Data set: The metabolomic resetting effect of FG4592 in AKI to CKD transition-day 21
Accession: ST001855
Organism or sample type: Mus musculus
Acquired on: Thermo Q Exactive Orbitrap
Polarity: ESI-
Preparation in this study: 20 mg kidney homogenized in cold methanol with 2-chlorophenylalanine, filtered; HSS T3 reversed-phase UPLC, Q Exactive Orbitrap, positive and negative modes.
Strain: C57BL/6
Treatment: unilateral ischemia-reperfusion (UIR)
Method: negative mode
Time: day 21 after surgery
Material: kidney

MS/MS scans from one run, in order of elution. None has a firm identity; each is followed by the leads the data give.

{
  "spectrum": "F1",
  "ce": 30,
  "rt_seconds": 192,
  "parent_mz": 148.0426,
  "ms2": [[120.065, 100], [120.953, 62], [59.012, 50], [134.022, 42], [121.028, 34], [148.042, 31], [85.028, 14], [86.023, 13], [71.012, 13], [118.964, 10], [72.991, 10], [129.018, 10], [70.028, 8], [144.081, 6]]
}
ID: Fragments with one fitting formula: 86.023 C3H4NO2-, 71.012 C3H3O2-, 70.028 C3H4NO-, 59.012 C2H3O2-.

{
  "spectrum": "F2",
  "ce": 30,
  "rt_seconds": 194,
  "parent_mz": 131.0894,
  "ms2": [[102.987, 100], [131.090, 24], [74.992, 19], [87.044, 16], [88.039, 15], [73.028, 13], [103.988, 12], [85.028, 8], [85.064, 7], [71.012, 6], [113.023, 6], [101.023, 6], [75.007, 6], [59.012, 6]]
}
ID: Not annotated. The spectrum may be mixed.

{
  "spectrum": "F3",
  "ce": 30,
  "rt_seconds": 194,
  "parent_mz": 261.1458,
  "ms2": [[201.124, 100, "C9H17N2O3- (C2H4O2 lost)"], [130.086, 19, "C6H12NO2-"], [74.023, 18, "C2H4NO2-"], [54.566, 4], [50.159, 4], [55.821, 4]]
}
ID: Tentative composition C11H21N2O5-. Another ion of the same compound would help confirm this.

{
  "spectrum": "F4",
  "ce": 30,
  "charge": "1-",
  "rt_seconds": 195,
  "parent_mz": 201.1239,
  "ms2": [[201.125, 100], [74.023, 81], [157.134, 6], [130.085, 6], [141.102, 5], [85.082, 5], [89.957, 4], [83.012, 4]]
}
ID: Tentative formulas, best first: C9H17N2O3- 0.88. Top candidate: [M-H]- of C9H18N2O3. Under C9H17N2O3-: assigned ions: 157.134 C8H17N2O-, 141.102 C7H13N2O-, 130.085 C6H12NO2-, 83.012 C4H3O2-, 74.023 C2H4NO2-.

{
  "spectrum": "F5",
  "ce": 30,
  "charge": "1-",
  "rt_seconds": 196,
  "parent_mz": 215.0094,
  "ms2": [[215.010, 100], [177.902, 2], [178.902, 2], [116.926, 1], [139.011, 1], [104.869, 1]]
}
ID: Reads as inorganic or metal-containing ion.

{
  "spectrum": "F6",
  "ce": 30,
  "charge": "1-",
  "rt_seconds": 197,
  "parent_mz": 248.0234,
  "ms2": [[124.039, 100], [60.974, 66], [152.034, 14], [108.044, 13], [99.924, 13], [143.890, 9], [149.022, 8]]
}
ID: Tentative formulas, best first: C8H10NO6S- 0.70. Top candidate: [M-H]- of C8H11NO6S. Under C8H10NO6S-: assigned ions: 152.034 C7H6NO3-, 149.022 C8H5O3-, 124.039 C6H6NO2-, 108.044 C6H6NO-, 60.974 CHOS-.

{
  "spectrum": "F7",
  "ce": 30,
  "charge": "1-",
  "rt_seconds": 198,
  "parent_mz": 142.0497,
  "ms2": [[142.050, 100, "C6H8NO3- precursor"], [98.059, 11, "C5H8NO- (CO2 lost)"], [97.929, 10], [85.028, 5, "C4H5O2- (C2H3NO lost)"], [100.039, 5, "C4H6NO2- (C2H2O lost)"], [71.012, 4, "C3H3O2- (C3H5NO lost)"], [61.072, 3], [58.028, 3, "C2H4NO- (C4H4O2 lost)"], [87.082, 3], [80.915, 2], [70.891, 2]]
}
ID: Tentative composition C6H8NO3-. A better scan would help confirm this.

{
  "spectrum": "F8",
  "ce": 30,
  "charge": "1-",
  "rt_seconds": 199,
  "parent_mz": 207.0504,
  "ms2": [[161.045, 100, "C6H9O5- (CH2O2 lost)"], [73.028, 20, "C3H5O2-"], [75.055, 10], [64.913, 9]]
}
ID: Ion formula C7H11O7-; adduct and structure open. A better scan would help confirm this.

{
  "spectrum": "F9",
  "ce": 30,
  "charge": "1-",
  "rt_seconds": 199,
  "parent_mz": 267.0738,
  "ms2": [[135.030, 100, "C5H3N4O-"], [267.074, 51], [136.034, 3]]
}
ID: Tentatively Inosine, O=c1nc[nH]c2c1ncn2C1OC(CO)C(O)C1O (C10H12N4O5, [M-H]-). A better scan would help confirm this.
Possible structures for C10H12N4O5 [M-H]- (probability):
  Inosine, O=c1nc[nH]c2c1ncn2C1OC(CO)C(O)C1O 0.69
  Allopurinol riboside, OCC1OC(n2ncc3c(O)ncnc32)C(O)C1O 0.05
  none of these 0.26

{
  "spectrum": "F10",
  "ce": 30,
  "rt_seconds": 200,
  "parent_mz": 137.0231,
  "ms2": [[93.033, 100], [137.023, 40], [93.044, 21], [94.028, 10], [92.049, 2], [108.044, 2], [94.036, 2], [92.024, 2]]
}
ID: Tentative formulas, best first: C7H5O3- 0.78. Top candidate: [M-H]- of C7H6O3. Losses from the precursor: CO2 to 93.033. The spectrum may be mixed.

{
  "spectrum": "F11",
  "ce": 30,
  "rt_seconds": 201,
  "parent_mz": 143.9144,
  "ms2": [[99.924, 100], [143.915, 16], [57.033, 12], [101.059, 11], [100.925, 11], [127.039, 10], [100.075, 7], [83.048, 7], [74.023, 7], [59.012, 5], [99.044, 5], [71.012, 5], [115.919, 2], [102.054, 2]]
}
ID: Losses from the precursor: CO2 to 99.924. The spectrum may be mixed.

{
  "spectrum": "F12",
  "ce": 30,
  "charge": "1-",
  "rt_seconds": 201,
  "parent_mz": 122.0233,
  "ms2": [[122.023, 100, "C6H4NO2- precursor"], [94.028, 44, "C5H4NO- (CO lost)"], [95.013, 7, "C5H3O2- (HCN lost)"], [66.033, 3, "C4H4N- (C2O2 lost)"], [94.979, 1], [95.032, 1]]
}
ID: C6H4NO2-; most likely C6H5NO2 as [M-H]-. No structure assigned.

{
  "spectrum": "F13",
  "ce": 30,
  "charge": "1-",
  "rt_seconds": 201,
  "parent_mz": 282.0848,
  "ms2": [[150.041, 100, "C5H4N5O-"], [282.085, 13], [133.014, 2]]
}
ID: Likely Guanosine, Nc1nc2c(ncn2C2OC(CO)C(O)C2O)c(=O)[nH]1 or a close isomer (C10H13N5O5, [M-H]-).
Possible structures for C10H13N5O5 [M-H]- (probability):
  Guanosine, Nc1nc2c(ncn2C2OC(CO)C(O)C2O)c(=O)[nH]1 0.21
  Nc1nc2c(ncn2C2(O)COC(CO)C2O)c(=O)[nH]1 0.05
  none of these 0.74

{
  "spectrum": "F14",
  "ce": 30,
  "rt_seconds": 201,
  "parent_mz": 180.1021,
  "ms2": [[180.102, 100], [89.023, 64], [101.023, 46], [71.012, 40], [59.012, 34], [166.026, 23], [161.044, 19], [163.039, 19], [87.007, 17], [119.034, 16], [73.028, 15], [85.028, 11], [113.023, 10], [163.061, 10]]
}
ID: Fragments with one fitting formula: 73.028 C3H5O2-, 71.012 C3H3O2-, 59.012 C2H3O2-. The spectrum may be mixed.

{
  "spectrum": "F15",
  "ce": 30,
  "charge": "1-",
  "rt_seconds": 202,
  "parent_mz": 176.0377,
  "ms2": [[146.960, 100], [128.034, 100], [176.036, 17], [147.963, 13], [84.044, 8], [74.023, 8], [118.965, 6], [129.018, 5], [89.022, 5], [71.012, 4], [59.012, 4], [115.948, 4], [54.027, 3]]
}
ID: Losses from the precursor: CH4S to 128.034. Fragments with one fitting formula: 89.022 C3H5O3-, 74.023 C2H4NO2-.

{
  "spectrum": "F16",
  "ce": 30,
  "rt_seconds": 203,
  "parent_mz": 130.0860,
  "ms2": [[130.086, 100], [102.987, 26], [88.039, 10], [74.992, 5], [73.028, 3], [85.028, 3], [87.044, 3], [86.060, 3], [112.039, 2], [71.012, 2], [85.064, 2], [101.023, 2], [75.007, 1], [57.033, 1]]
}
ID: C6H12NO2-; most likely C6H13NO2 as [M-H]-. No structure assigned.

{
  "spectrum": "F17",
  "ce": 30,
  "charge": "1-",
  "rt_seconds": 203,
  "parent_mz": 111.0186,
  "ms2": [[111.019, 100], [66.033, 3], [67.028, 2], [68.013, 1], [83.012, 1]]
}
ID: C4H3N2O2-; most likely C4H4N2O2 as [M-H]-. No structure assigned.

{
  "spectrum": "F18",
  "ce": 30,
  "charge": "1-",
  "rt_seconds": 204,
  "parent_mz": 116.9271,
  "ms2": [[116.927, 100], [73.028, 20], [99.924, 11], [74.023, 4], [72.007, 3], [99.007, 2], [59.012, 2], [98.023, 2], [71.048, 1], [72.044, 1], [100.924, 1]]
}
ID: Not annotated.

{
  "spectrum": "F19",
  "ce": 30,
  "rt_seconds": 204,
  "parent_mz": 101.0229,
  "ms2": [[57.033, 100, "C3H5O- (CO2 lost)"], [101.023, 70, "C4H5O3- precursor"], [73.028, 46, "C3H5O2- (CO lost)"], [59.012, 32, "C2H3O2- (C2H2O lost)"], [71.012, 26, "C3H3O2- (CH2O lost)"], [58.004, 6], [72.992, 3], [83.012, 3], [55.017, 2]]
}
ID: Ion formula C4H5O3-; adduct and structure open. A better scan would help confirm this.

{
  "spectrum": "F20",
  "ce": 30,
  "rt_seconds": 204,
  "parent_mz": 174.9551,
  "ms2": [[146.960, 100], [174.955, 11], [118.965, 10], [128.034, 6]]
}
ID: Reads as inorganic or metal-containing ion.

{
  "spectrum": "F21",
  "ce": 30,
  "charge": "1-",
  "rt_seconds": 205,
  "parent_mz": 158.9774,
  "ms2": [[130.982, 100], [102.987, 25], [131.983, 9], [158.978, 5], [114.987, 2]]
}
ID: Probably not a sample metabolite as such: magnesium adduct ion, MgC3H3O6-.

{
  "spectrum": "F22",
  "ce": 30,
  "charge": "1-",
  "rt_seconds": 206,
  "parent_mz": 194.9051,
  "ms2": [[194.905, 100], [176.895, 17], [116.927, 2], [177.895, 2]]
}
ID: Reads as inorganic or metal-containing ion.

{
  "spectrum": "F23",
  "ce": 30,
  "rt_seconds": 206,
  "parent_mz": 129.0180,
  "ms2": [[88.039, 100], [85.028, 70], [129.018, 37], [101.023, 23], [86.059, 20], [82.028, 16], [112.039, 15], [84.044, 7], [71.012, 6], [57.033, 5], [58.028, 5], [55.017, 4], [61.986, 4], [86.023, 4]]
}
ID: Ion formula C5H5O4-; adduct and structure open. A better scan would help confirm this. The spectrum may be mixed.

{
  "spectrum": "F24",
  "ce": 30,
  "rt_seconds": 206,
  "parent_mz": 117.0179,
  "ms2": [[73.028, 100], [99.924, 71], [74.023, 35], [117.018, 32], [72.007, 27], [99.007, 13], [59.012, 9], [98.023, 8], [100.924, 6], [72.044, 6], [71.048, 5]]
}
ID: Losses from the precursor: CO2 to 73.028. Fragments with one fitting formula: 73.028 C3H5O2-, 72.007 C2H2NO2-, 59.012 C2H3O2-. The spectrum may be mixed.

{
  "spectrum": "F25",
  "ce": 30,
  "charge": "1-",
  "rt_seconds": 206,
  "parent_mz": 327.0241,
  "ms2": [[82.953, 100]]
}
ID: Reads as inorganic or metal-containing ion.

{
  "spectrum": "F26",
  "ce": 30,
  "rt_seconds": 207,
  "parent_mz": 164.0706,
  "ms2": [[147.044, 100, "C9H7O2- (NH3 lost)"], [164.071, 86, "C9H10NO2- precursor"], [75.007, 71], [121.028, 46, "C7H5O2- (C2H5N lost)"], [120.044, 30, "C7H6NO- (C2H4O lost)"], [72.007, 24, "C2H2NO2- (C7H8 lost)"], [147.029, 23], [119.049, 20, "C8H7O- (CH3NO lost)"], [129.018, 19], [59.012, 18, "C2H3O2-"], [121.065, 10, "C8H9O- (HNCO lost)"], [85.028, 9, "C4H5O2- (C5H5N lost)"], [93.033, 8, "C6H5O- (C3H5NO lost)"], [89.023, 7]]
}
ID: Likely Phenylalanine, NC(Cc1ccccc1)C(=O)O or a close isomer (C9H11NO2, [M-H]-). Likely class: Carboxylic acids and derivatives.
Possible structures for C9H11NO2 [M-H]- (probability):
  Phenylalanine, NC(Cc1ccccc1)C(=O)O 0.47
  none of these 0.53

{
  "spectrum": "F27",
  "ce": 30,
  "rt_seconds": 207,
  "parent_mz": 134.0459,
  "ms2": [[92.024, 100, "C4H2N3- (CH2N2 lost)"], [134.046, 93, "C5H4N5- precursor"], [107.035, 7, "C4H3N4- (HCN lost)"], [115.002, 5], [65.013, 4], [104.985, 3], [99.924, 3], [71.012, 3]]
}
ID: Ion formula C5H4N5-; adduct and structure open. A better scan would help confirm this.

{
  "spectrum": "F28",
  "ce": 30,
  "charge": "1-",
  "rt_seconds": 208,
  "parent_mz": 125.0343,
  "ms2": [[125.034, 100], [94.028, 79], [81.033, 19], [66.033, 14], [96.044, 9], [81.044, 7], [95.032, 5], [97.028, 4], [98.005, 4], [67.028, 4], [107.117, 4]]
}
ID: C5H5N2O2-; most likely C5H6N2O2 as [M-H]-. No structure assigned.

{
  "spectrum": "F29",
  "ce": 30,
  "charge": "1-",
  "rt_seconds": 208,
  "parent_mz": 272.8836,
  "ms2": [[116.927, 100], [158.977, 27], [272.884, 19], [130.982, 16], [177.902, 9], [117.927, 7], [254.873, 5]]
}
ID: Reads as inorganic or metal-containing ion.
